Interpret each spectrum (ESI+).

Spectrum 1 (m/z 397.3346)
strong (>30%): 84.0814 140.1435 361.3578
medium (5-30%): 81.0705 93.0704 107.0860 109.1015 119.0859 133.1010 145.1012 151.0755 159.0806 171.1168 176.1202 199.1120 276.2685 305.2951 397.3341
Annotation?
Losses from the precursor: HCl to 361.3578. Small ions: 171.1168 C13H15+, 145.1012 C11H13+, 140.1435 C9H18N+, 119.0859 C9H11+, 109.1015 C8H13+, 107.0860 C8H11+, 93.0704 C7H9+, 84.0814 C5H10N+, 81.0705 C6H9+. Often a marker: 84.0814 (lysine or pipecolate immonium); isomers are possible. Retention 7.0 min.

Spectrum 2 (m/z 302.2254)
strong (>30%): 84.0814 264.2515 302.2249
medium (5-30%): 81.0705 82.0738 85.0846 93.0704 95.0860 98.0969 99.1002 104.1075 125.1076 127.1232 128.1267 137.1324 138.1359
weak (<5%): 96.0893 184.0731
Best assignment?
Small ions: 137.1324 C10H17+, 127.1232 C7H15N2+, 125.1076 C7H13N2+, 104.1075 C5H14NO+, 98.0969 C6H12N+, 95.0860 C7H11+, 93.0704 C7H9+, 84.0814 C5H10N+, 81.0705 C6H9+. Often a marker: 84.0814 (lysine or pipecolate immonium); isomers are possible. Retention 6.9 min.

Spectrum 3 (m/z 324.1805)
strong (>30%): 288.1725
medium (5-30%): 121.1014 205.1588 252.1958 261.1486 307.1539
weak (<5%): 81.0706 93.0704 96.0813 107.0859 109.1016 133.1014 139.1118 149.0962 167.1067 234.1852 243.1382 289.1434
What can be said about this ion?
C17H26NO5+; most likely C17H22O5 as [M+NH4]+. No structure assigned. Much of the strong signal is not assigned to this ion. Retention 6.9 min.

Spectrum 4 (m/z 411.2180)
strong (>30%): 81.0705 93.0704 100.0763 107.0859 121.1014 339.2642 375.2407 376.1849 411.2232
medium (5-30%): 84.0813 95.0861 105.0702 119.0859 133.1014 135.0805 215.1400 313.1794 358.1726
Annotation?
Small ions: 135.0805 C9H11O+, 119.0859 C9H11+, 107.0859 C8H11+, 105.0702 C8H9+, 100.0763 C5H10NO+, 95.0861 C7H11+, 93.0704 C7H9+, 84.0813 C5H10N+, 81.0705 C6H9+. Often a marker: 84.0813 (lysine or pipecolate immonium); isomers are possible. Retention 6.8 min.

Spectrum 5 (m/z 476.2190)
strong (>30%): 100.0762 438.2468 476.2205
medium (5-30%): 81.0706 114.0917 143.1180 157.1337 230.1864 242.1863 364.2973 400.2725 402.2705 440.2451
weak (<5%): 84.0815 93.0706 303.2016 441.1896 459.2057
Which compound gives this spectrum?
Small ions: 157.1337 C8H17N2O+, 143.1180 C7H15N2O+, 114.0917 C6H12NO+, 100.0762 C5H10NO+, 81.0706 C6H9+. Retention 6.9 min.

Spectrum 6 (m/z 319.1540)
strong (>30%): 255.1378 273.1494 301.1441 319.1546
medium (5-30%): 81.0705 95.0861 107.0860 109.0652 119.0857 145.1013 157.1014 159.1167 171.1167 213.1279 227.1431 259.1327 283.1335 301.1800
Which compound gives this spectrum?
Losses from the precursor: H2O to 301.1441, CH2O2 to 273.1494, C2H4O2 to 259.1327, CH2O2 + H2O to 255.1378. Small ions: 171.1167 C13H15+, 159.1167 C12H15+, 157.1014 C12H13+, 145.1013 C11H13+, 119.0857 C9H11+, 109.0652 C7H9O+, 107.0860 C8H11+, 95.0861 C7H11+, 81.0705 C6H9+. Retention 7.2 min.

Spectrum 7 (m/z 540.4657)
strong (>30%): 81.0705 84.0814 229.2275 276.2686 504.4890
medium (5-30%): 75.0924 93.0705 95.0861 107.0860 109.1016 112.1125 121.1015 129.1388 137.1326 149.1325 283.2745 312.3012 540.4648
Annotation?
Small ions: 149.1325 C11H17+, 137.1326 C10H17+, 129.1388 C7H17N2+, 112.1125 C7H14N+, 109.1016 C8H13+, 107.0860 C8H11+, 95.0861 C7H11+, 93.0705 C7H9+, 84.0814 C5H10N+, 81.0705 C6H9+, 75.0924 C3H11N2+. Often a marker: 84.0814 (lysine or pipecolate immonium); isomers are possible. Retention 7.1 min.

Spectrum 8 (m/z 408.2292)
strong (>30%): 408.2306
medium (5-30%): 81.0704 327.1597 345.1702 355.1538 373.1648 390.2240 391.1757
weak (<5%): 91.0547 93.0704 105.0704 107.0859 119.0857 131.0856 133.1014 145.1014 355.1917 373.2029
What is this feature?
Small ions: 145.1014 C11H13+, 131.0856 C10H11+, 119.0857 C9H11+, 107.0859 C8H11+, 105.0704 C8H9+, 93.0704 C7H9+, 91.0547 C7H7+, 81.0704 C6H9+. Often a marker: 91.0547 (benzyl or tropylium); isomers are possible. Retention 7.1 min.

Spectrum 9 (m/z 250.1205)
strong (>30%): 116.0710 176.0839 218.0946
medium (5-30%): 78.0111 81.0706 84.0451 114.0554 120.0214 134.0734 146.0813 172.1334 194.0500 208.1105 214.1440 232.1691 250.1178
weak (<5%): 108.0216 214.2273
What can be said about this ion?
C11H21ClNO3+; most likely C11H20ClNO3 as [M+H]+. No structure assigned. Retention 7.0 min.
Peak formulas, by exact mass: 78.0111 C2H5ClN+ | 81.0706 C6H9+ | 84.0451 C4H6NO+ | 108.0216 C3H7ClNO+ | 114.0554 C5H8NO2+ | 116.0710 C5H10NO2+ | 120.0214 C4H7ClNO+ | 134.0734 C6H13ClN+ | 146.0813 C6H12NO3+ | 172.1334 C9H18NO2+ loss of C2H3ClO | 176.0839 C8H15ClNO+ loss of C3H6O2 | 208.1105 C9H19ClNO2+ loss of C2H2O | 214.1440 C11H20NO3+ loss of HCl | 218.0946 C10H17ClNO2+ loss of CH4O

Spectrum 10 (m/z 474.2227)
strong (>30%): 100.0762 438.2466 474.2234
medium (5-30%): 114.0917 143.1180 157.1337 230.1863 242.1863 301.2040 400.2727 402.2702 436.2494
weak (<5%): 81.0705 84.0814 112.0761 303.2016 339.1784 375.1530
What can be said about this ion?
Losses from the precursor: HCl to 438.2466. Small ions: 157.1337 C8H17N2O+, 143.1180 C7H15N2O+, 114.0917 C6H12NO+, 100.0762 C5H10NO+. Retention 6.9 min.

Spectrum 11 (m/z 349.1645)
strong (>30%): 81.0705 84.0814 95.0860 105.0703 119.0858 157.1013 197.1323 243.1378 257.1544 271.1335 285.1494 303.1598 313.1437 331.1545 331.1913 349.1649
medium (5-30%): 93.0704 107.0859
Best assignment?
Losses from the precursor: H2O to 331.1545, 2 H2O to 313.1437, CH2O2 to 303.1598, CH2O2 + H2O to 285.1494. Small ions: 157.1013 C12H13+, 119.0858 C9H11+, 107.0859 C8H11+, 105.0703 C8H9+, 95.0860 C7H11+, 93.0704 C7H9+, 84.0814 C5H10N+, 81.0705 C6H9+. Often a marker: 84.0814 (lysine or pipecolate immonium); isomers are possible. Retention 6.9 min.

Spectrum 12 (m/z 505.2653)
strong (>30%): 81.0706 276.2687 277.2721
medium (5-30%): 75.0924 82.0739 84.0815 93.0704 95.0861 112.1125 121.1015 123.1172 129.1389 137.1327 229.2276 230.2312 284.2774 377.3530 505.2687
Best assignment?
Small ions: 137.1327 C10H17+, 129.1389 C7H17N2+, 123.1172 C9H15+, 112.1125 C7H14N+, 95.0861 C7H11+, 93.0704 C7H9+, 84.0815 C5H10N+, 81.0706 C6H9+, 75.0924 C3H11N2+. Retention 6.9 min.

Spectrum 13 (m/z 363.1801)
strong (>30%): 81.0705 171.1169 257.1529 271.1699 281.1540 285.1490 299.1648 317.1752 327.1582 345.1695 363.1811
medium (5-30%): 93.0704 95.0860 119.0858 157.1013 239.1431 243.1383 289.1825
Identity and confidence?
Losses from the precursor: H2O to 345.1695, CH2O2 to 317.1752, CH2O2 + H2O to 299.1648. Small ions: 171.1169 C13H15+, 157.1013 C12H13+, 119.0858 C9H11+, 95.0860 C7H11+, 93.0704 C7H9+, 81.0705 C6H9+. Retention 7.0 min.

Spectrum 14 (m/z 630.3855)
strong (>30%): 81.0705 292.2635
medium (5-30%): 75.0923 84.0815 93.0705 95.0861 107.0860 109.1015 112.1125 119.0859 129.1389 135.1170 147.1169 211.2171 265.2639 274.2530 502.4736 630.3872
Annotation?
Small ions: 147.1169 C11H15+, 135.1170 C10H15+, 129.1389 C7H17N2+, 119.0859 C9H11+, 112.1125 C7H14N+, 109.1015 C8H13+, 107.0860 C8H11+, 95.0861 C7H11+, 93.0705 C7H9+, 84.0815 C5H10N+, 81.0705 C6H9+, 75.0923 C3H11N2+. Often a marker: 84.0815 (lysine or pipecolate immonium); isomers are possible. Ranked ion formulas (unconfirmed): C33H52N5O7+ (94% of fragment height). Retention 7.1 min.

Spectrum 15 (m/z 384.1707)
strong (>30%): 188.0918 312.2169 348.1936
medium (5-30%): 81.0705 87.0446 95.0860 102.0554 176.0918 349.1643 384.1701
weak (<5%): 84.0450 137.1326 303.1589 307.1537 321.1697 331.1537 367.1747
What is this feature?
Small ions: 102.0554 C4H8NO2+, 95.0860 C7H11+, 87.0446 C4H7O2+, 81.0705 C6H9+. Retention 6.9 min.

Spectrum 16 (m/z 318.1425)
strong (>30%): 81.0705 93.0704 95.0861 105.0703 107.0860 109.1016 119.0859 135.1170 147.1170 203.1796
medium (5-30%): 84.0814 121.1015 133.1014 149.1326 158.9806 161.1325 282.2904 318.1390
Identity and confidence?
C15H29BrNO+; most likely C15H25BrO as [M+NH4]+. No structure assigned. Retention 6.9 min.
Peak formulas, by exact mass: 81.0705 C6H9+ | 93.0704 C7H9+ | 95.0861 C7H11+ | 105.0703 C8H9+ | 107.0860 C8H11+ | 109.1016 C8H13+ | 119.0859 C9H11+ | 135.1170 C10H15+ | 147.1170 C11H15+ | 149.1326 C11H17+ | 158.9806 C6H8Br+ | 161.1325 C12H17+

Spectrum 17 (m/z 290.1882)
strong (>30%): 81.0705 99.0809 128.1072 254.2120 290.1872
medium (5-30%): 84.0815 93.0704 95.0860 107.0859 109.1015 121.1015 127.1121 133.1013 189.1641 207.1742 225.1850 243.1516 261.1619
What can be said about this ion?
Losses from the precursor: HCl to 254.2120. Small ions: 128.1072 C7H14NO+, 127.1121 C8H15O+, 109.1015 C8H13+, 107.0859 C8H11+, 99.0809 C6H11O+, 95.0860 C7H11+, 93.0704 C7H9+, 84.0815 C5H10N+, 81.0705 C6H9+. Often a marker: 84.0815 (lysine or pipecolate immonium); isomers are possible. Ranked ion formulas (unconfirmed): C14H29NO3P+ (89% of fragment height). Retention 6.8 min.

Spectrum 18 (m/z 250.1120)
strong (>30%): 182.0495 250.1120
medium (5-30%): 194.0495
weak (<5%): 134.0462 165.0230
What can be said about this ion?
[M+H]+ of C11H15N5S; best candidate, uncertain: N-(3-methylbut-2-enyl)-2-methylsulfanyl-7H-purin-6-amine, CSc1nc(NCC=C(C)C)c2[nH]cnc2n1. Retention 7.2 min.
Possible structures for C11H15N5S [M+H]+ (probability): N-(3-methylbut-2-enyl)-2-methylsulfanyl-7H-purin-6-amine, CSc1nc(NCC=C(C)C)c2[nH]cnc2n1 0.61 | something else 0.39
Peak formulas, by exact mass: 134.0462 C5H4N5+ | 182.0495 C6H8N5S+ loss of C5H8 | 194.0495 C7H8N5S+ loss of C4H8 | 250.1120 precursor

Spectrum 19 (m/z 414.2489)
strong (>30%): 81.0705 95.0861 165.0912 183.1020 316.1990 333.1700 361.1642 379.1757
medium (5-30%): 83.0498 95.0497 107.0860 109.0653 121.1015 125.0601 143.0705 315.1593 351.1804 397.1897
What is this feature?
C21H36NO7+; most likely C21H32O7 as [M+NH4]+. No structure assigned. Retention 7.0 min.
Peak formulas, by exact mass: 81.0705 C6H9+ | 83.0498 C5H7O+ | 95.0497 C6H7O+ | 95.0861 C7H11+ | 107.0860 C8H11+ | 109.0653 C7H9O+ | 125.0601 C7H9O2+ | 143.0705 C7H11O3+ | 165.0912 C10H13O2+ | 183.1020 C10H15O3+ | 315.1593 C19H23O4+ loss of C2H13NO3 | 333.1700 C19H25O5+ loss of C2H11NO2 | 351.1804 C19H27O6+ loss of C2H9NO

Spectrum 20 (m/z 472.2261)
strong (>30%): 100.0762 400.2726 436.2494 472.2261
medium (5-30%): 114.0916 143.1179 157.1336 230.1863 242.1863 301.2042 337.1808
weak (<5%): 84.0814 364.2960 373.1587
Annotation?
Small ions: 157.1336 C8H17N2O+, 143.1179 C7H15N2O+, 114.0916 C6H12NO+, 100.0762 C5H10NO+. Retention 6.9 min.

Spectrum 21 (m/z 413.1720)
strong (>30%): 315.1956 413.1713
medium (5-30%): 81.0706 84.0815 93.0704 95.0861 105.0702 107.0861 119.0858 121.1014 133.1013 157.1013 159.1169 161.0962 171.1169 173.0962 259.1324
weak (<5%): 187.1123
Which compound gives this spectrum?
Losses from the precursor: H3PO4 to 315.1956. Ranked ion formulas (unconfirmed): C20H30O7P+ (92% of fragment height). The first would be C20H29O7P as [M+H]+. Assuming C20H30O7P+: main product ions: 315.1956 C20H27O3+, 187.1123 C13H15O+, 173.0962 C12H13O+, 171.1169 C13H15+, 161.0962 C11H13O+, 159.1169 C12H15+, 157.1013 C12H13+, 119.0858 C9H11+, 107.0861 C8H11+, 105.0702 C8H9+, 95.0861 C7H11+, 93.0704 C7H9+, 81.0706 C6H9+. Retention 7.0 min.

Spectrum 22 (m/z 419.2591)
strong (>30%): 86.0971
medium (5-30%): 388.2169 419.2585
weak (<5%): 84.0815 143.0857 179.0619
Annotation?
Losses from the precursor: CH5N to 388.2169. Small ions: 86.0971 C5H12N+. Often a marker: 86.0971 (leucine or isoleucine immonium); isomers are possible. Retention 6.8 min.

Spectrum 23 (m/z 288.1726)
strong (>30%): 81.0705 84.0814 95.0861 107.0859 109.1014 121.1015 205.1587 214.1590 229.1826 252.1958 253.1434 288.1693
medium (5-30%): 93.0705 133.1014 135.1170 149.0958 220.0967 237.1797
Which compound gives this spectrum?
Losses from the precursor: HCl to 252.1958. Small ions: 135.1170 C10H15+, 109.1014 C8H13+, 107.0859 C8H11+, 95.0861 C7H11+, 93.0705 C7H9+, 84.0814 C5H10N+, 81.0705 C6H9+. Often a marker: 84.0814 (lysine or pipecolate immonium); isomers are possible. Retention 6.9 min.

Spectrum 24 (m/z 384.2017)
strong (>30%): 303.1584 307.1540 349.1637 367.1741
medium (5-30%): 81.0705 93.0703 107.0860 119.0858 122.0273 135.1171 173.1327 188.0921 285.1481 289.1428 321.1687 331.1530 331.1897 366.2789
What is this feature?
C19H30NO7+; most likely C19H26O7 as [M+NH4]+. No structure assigned. Retention 7.0 min.

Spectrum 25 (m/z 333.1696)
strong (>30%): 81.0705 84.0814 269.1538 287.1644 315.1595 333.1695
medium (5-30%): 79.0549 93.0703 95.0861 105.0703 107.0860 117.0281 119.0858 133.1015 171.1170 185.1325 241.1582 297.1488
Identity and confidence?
Losses from the precursor: H2O to 315.1595, CH2O2 to 287.1644, CH2O2 + H2O to 269.1538, C6H10O5 to 171.1170. Small ions: 171.1170 C13H15+, 119.0858 C9H11+, 107.0860 C8H11+, 105.0703 C8H9+, 95.0861 C7H11+, 93.0703 C7H9+, 84.0814 C5H10N+, 81.0705 C6H9+, 79.0549 C6H7+. Often a marker: 84.0814 (lysine or pipecolate immonium); isomers are possible. Retention 7.0 min.

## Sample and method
Source given for the study: environmental samples
Mass spectrometer: Q Exactive
Preparation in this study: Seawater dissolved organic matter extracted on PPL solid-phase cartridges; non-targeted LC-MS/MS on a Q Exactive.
Extract: PPL solid-phase extraction
Material: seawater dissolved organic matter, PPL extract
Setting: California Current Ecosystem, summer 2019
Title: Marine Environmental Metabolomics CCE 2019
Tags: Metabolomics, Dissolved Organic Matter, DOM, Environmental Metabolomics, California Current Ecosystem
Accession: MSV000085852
